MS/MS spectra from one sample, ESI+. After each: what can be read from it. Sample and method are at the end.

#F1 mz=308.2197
strong (>30%): 308.220 [C18H30NO3+ (precursor)] 290.211 [C18H28NO2+]
medium (5-30%): 262.213 291.209 206.151 178.121 [C11H16NO+] 179.125 292.216
weak (<5%): 122.057 237.973 248.165 [C15H22NO2+] 136.078 276.937 262.177 205.131 192.091 224.073 193.146 246.159
-> Ion C18H30NO3+, likely [M+H]+ of C18H29NO3; structure open. A better scan would help confirm this. (p = 0.71). RT 4.0 min.
Chance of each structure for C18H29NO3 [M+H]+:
O=C(O)CC1(CN2CC3(CCCCC3)CC2=O)CCCCC1, p=0.25
other, p=0.75

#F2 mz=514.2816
strong (>30%): 335.231 353.247 [C24H33O2+] 227.137 307.240 [C23H31+]
medium (5-30%): 317.227 253.157 [C18H21O+] 336.236 354.251 460.249 [C26H38NO4S+] 126.020 [C2H8NO3S+] 199.147 [C15H19+] 235.150 267.176 478.263 [C26H40NO5S+] 479.270 318.231 243.142 [C13H23O2S+] 225.160 209.119 [C9H21O3S+] 208.065 [C7H14NO4S+] 241.161 [C14H25OS+] 355.253 197.127 460.194 133.101 [C10H13+] 325.245 245.147 228.150 185.130 462.233 [C25H36NO5S+] 223.150 255.165 211.146 [C16H19+] 285.182 [C19H25O2+] 215.147 [C12H23OS+] 279.177 [C17H27OS+]
-> Ion C26H44NO7S+, likely [M+H]+ of C26H43NO7S; structure open. Likely class: Steroids and steroid derivatives. (p = 0.89). RT 4.0 min.
Chance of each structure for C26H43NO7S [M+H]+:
7-oxo-taurodeoxycholate, CC(CCC(=O)NCCS(=O)(=O)O)C1CCC2C3C(=O)CC4CC(O)CCC4(C)C3CC(O)C12C, p=0.42
CC(C=CC(=O)NCCS(=O)(=O)O)C1CCC2C3C(O)C(O)C4CC(O)CCC4(C)C3CCC12C, p=0.04
other, p=0.54

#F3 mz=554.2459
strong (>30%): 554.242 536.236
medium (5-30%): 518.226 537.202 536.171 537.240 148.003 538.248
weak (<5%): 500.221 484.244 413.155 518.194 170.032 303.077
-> Losses from the precursor: H2O to 536.236, 2 H2O to 518.226. Ranked ion formulas (unconfirmed): C27H37N3NaO8+ (86% of fragment height). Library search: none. RT 4.4 min.

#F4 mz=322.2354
strong (>30%): 322.235 [C19H32NO3+ (precursor)] 290.210 [C18H28NO2+]
medium (5-30%): 291.210 262.211 179.126
weak (<5%): 136.074 [C8H10NO+] 122.057 178.121 [C11H16NO+] 163.097 262.164 290.117 123.066 110.102 263.222 164.101
-> Best ion formula, uncertain: C19H32NO3+. A better scan would help confirm this. (p = 0.78). RT 4.4 min.

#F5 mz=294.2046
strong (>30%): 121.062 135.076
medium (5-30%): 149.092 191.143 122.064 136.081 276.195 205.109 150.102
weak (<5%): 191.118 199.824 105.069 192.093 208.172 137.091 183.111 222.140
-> Ion formula C17H28NO3+; adduct and structure open. A better scan would help confirm this. Some main peaks are unassigned, so the spectrum may be mixed. RT 4.5 min.

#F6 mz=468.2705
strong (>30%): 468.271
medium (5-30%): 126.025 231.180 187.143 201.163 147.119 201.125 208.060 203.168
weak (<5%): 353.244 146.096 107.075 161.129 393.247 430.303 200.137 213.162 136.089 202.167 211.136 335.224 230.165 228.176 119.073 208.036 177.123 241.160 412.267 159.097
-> Best ion formula, uncertain: C23H43KNO6+. Another ion of the same compound would help confirm this. RT 4.7 min.

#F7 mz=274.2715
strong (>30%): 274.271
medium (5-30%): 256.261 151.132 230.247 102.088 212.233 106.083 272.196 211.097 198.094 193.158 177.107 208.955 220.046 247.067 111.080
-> Ion formula C16H36NO2+; adduct and structure open. A better scan would help confirm this. RT 4.8 min.

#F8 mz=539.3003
strong (>30%): 459.341 [C27H48NaO4+] 441.332 [C27H46NaO3+] 442.334
medium (5-30%): 460.336 215.173 506.323 126.018 201.159 381.318 443.339 283.240 161.130 147.114 149.126 459.242 423.313 328.149
weak (<5%): 356.189 175.144 259.011 145.114 227.026 213.167 250.111 253.141 97.100 231.148 119.083 437.202 460.266 304.153 477.297 322.954 461.327 112.086 251.053
-> Best ion formula, uncertain: C27H48NaO7S+. Likely class: Steroids and steroid derivatives. (p = 0.56). RT 5.4 min.

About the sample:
Source given for the study: animalia
Instrument: maXis
Preparation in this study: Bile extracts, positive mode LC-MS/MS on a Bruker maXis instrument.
Material: bile
Method: positive mode LC-MS/MS, maXis
Title: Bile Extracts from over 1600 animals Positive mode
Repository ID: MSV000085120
